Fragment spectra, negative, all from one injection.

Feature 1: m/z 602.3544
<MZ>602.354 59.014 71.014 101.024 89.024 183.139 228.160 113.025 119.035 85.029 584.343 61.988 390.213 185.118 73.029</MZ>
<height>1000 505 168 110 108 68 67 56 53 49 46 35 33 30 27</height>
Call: By mass alone: 119.035 C4H7O4-, 113.025 C5H5O3-, 101.024 C4H5O3-, 89.024 C3H5O3-, 85.029 C4H5O2-, 73.029 C3H5O2-, 71.014 C3H3O2-, 59.014 C2H3O2-. Commonly read as 89.024 (lactate), though other structures fit. No confident formula. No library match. CE 27.5.

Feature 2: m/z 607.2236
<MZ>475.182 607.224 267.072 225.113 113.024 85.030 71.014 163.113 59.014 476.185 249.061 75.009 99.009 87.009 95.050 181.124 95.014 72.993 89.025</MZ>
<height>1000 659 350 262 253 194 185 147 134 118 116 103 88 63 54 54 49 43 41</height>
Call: Precursor loses C5H8O4 to 475.182. By mass alone: 163.113 C11H15O-, 113.024 C5H5O3-, 99.009 C4H3O3-, 95.050 C6H7O-, 87.009 C3H3O3-, 85.030 C4H5O2-, 75.009 C2H3O3-, 71.014 C3H3O2-, 59.014 C2H3O2-. Commonly read as 113.024 (hexuronic acid or hexose fragment), though other structures fit. Candidate ion formulas, none certain: C31H35N4O7S- 0.11. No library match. CE 27.5.

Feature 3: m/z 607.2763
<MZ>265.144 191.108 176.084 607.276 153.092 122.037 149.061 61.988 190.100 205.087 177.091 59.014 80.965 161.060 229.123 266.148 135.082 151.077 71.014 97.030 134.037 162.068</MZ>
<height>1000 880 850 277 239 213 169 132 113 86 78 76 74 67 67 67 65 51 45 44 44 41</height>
<annotation>"C15H21O4-" "C12H15O2-" "C11H12O2-•" "precursor" "C9H13O2-" "C7H6O2-•" "C9H9O2-" "" "C12H14O2-•" "C12H13O3-" "" "C2H3O2-" "" "C10H9O2-" "" "" "C9H11O-" "C9H11O2-" "C3H3O2-" "C5H5O2-" "" ""</annotation>
Call: Tentative composition C31H43O12-. CE 27.5.

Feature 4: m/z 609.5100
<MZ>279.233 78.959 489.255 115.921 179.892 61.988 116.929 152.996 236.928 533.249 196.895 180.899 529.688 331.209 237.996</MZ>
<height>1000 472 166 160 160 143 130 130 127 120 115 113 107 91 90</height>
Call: Tentative composition C37H69O6-. Some main peaks are unassigned, so the spectrum may be mixed. CE 27.5.

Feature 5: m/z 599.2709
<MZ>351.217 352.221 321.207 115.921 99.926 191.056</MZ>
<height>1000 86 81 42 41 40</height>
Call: Composition C29H43O13-; not identified further. CE 27.5.

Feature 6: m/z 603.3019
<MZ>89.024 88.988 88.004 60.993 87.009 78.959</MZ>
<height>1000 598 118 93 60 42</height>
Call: By mass alone: 89.024 C3H5O3-, 87.009 C3H3O3-. Commonly read as 89.024 (lactate), though other structures fit. No confident formula. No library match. CE 27.5.

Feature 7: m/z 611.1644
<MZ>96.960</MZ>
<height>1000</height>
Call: No confident formula. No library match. CE 27.5.

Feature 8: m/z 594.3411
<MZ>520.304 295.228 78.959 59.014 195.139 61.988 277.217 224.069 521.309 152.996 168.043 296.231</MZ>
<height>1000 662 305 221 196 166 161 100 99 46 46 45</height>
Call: Composition C28H53NO10P-; not identified further. CE 27.5.

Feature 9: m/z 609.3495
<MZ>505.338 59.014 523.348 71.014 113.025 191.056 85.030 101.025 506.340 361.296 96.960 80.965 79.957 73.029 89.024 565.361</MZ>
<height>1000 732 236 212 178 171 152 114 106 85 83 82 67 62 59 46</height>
<annotation>"C26H49O9-" "C2H3O2-" "" "C3H3O2-" "C5H5O3-" "C7H11O6-" "C4H5O2-" "C4H5O3-" "" "C20H41O5-" "" "" "" "C3H5O2-" "C3H5O3-" "C28H53O11-"</annotation>
Call: Ion C29H53O13-, likely [M-H]- of C29H54O13; structure open. CE 27.5.

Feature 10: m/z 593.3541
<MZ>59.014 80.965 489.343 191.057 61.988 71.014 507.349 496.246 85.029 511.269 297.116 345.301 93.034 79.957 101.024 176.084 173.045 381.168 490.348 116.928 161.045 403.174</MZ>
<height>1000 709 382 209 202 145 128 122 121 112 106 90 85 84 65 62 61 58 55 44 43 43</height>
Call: Tentative composition C29H53O12-. CE 27.5.

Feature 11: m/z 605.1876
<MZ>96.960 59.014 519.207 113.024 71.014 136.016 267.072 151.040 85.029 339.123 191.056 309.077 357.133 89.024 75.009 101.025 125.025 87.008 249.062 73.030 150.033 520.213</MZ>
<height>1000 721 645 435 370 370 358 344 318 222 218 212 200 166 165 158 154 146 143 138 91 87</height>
<annotation>"" "C2H3O2-" "" "C5H5O3-" "C3H3O2-" "C7H4O3-•" "C9H15O9-" "C8H7O3-" "C4H5O2-" "" "C7H11O6-" "C18H13O5-" "" "C3H5O3-" "C2H3O3-" "C4H5O3-" "C6H5O3-" "C3H3O3-" "C9H13O8-" "C3H5O2-" "" ""</annotation>
Call: Tentative composition C29H33O14-. CE 27.5.

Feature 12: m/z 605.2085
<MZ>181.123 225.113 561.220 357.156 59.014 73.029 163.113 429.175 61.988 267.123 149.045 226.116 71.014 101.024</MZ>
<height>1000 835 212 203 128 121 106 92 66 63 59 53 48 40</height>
<annotation>"C11H17O2-" "C12H17O4-" "C25H37O14-" "C17H25O8-" "C2H3O2-" "C3H5O2-" "C11H15O-" "" "" "" "C5H9O5-" "" "C3H3O2-" "C4H5O3-"</annotation>
Call: Tentative composition C26H37O16-. CE 27.5.

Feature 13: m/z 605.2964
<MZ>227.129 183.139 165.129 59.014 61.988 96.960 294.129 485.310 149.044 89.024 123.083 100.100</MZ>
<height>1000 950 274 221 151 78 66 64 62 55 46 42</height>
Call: By mass alone: 165.129 C11H17O-, 89.024 C3H5O3-, 59.014 C2H3O2-. No confident formula. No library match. CE 27.5.

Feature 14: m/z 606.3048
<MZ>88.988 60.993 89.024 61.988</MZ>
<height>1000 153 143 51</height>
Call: Candidate ion formulas, none certain: C28H49NO11P- 0.89. Top candidate: [M-H]- of C28H50NO11P. Under C28H49NO11P-: fragments: 89.024 C3H5O3-, 88.988 C2HO4-, 60.993 CHO3-. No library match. CE 27.5.

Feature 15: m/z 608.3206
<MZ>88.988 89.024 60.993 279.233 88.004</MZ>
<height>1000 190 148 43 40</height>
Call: Candidate ion formulas, none certain: C28H51NO11P- 0.90. Top candidate: [M-H]- of C28H52NO11P. Under C28H51NO11P-: peaks explained: 279.233 C18H31O2-, 89.024 C3H5O3-, 88.988 C2HO4-, 88.004 C2H2NO3-, 60.993 CHO3-. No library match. CE 27.5.

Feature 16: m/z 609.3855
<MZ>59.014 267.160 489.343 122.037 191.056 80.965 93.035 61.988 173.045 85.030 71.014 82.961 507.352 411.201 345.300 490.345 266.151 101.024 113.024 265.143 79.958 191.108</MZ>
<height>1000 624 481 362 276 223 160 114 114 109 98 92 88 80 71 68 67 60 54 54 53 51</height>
<annotation>"C2H3O2-" "" "C26H49O8-" "C7H6O2-•" "C7H11O6-" "" "C6H5O-" "" "C7H9O5-" "C4H5O2-" "C3H3O2-" "" "" "" "" "" "" "C4H5O3-" "C5H5O3-" "" "" "C12H15O2-"</annotation>
Call: Tentative composition C30H57O12-. CE 27.5.

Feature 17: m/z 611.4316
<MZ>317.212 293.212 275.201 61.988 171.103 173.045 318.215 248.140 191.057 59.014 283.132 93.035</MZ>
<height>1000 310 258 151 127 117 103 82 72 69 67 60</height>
<annotation>"C20H29O3-" "C18H29O3-" "" "" "C9H15O3-" "C7H9O5-" "" "" "C7H11O6-" "C2H3O2-" "" "C6H5O-"</annotation>
Call: Tentative composition C38H59O6-. CE 27.5.

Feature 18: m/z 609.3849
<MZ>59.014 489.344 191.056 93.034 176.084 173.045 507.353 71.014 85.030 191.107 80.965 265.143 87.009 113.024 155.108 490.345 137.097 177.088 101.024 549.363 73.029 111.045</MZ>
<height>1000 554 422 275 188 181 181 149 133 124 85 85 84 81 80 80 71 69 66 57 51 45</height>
<annotation>"C2H3O2-" "C26H49O8-" "C7H11O6-" "C6H5O-" "C11H12O2-•" "C7H9O5-" "" "C3H3O2-" "C4H5O2-" "" "" "" "C3H3O3-" "C5H5O3-" "C9H15O2-" "" "C9H13O-" "" "C4H5O3-" "" "C3H5O2-" "C6H7O2-"</annotation>
Call: Tentative composition C30H57O12-. CE 27.5.

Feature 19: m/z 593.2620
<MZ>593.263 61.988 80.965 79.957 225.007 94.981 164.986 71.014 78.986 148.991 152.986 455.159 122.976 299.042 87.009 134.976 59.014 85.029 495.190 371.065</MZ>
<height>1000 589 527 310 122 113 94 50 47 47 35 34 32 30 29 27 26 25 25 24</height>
<annotation>"precursor" "" "HO3S-" "" "C6H9O7S-" "CH3O3S-" "C4H5O5S-" "C3H3O2-" "CH3O2S-" "C4H5O4S-" "C3H5O5S-" "C18H31O11S-" "C2H3O4S-" "C12H11O9-" "C3H3O3-" "C3H3O4S-" "C2H3O2-" "C4H5O2-" "" ""</annotation>
Call: Composition C27H45O12S-; not identified further. CE 27.5.

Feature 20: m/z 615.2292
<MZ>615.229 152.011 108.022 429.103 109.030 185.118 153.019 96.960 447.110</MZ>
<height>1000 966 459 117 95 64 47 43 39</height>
<annotation>"precursor" "C7H4O4-•" "C6H4O2-•" "" "C6H5O2-" "C10H17O3-" "C7H5O4-" "" ""</annotation>
Call: Tentative composition C28H39O15-. CE 27.5.

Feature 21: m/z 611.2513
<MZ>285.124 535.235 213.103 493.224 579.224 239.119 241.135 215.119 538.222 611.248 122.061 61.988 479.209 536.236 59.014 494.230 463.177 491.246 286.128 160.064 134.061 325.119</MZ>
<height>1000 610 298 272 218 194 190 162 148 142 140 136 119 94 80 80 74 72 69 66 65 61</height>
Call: Precursor loses C5H8O4 to 479.209. By mass alone: 134.061 C8H8NO-, 122.061 C7H8NO-, 59.014 C2H3O2-. No confident formula. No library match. CE 27.5.

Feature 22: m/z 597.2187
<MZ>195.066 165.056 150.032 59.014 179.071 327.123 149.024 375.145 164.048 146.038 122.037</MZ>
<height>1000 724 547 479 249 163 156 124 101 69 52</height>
<annotation>"C10H11O4-" "C9H9O3-" "C8H6O3-•" "C2H3O2-" "C10H11O3-" "" "C8H5O3-" "" "C9H8O3-•" "" ""</annotation>
Call: Tentatively Citrusin A, COc1cc(C=CCO)ccc1OC(CO)C(O)c1ccc(OC2OC(CO)C(O)C(O)C2O)c(OC)c1 or a related isomer (C26H34O12, [M+CH3COO]-). Likely class: Lignan glycosides. CE 27.5.
Ranked candidates for C26H34O12 [M+CH3COO]-: Citrusin A, COc1cc(C=CCO)ccc1OC(CO)C(O)c1ccc(OC2OC(CO)C(O)C(O)C2O)c(OC)c1 (0.53) | COc1ccc(C=CCO)cc1OC(CO)C(O)c1ccc(OC2OC(CO)C(O)C(O)C2O)c(OC)c1 (0.08) | COc1cc(C(O)C(CO)Oc2ccc(C=CCOC3OC(CO)C(O)C(O)C3O)cc2OC)ccc1O (0.03) | something else (0.36)

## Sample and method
Organism listed for the study: Helianthus annuus
Acquired on: Q Exactive
Project: Reference metabolome of Helianthus annuus, several tissues, redundant spectra removed
